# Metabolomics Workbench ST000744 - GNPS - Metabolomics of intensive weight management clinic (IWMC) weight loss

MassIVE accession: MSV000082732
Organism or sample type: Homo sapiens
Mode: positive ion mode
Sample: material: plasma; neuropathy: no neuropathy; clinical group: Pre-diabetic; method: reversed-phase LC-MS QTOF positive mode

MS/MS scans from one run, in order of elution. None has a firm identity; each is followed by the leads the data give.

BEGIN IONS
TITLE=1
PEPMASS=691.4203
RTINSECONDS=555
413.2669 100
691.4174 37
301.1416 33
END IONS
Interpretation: Ion formula probably C40H60NaO8+.
Annotated peaks: 691.4174 precursor; 301.1416 C16H22NaO4+

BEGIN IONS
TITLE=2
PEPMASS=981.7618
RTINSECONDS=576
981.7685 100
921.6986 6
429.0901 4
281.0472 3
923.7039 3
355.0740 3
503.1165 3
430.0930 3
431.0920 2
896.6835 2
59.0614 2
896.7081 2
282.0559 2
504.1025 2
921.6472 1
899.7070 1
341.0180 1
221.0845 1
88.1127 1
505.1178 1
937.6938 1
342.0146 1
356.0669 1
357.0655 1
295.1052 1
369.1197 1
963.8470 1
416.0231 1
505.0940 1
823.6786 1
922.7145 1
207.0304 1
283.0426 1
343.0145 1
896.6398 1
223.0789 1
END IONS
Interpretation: By mass alone: 88.1127 C5H14N+, 59.0614 C2H7N2+. No confident formula. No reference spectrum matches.

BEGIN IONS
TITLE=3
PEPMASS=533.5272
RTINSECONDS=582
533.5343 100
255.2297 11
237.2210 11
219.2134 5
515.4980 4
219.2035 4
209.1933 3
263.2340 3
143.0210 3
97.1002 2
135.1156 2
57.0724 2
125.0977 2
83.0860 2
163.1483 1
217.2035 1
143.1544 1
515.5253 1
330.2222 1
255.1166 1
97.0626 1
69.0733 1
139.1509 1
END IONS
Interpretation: By mass alone: 163.1483 C12H19+, 143.1544 C8H19N2+, 83.0860 C6H11+. No confident formula. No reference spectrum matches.
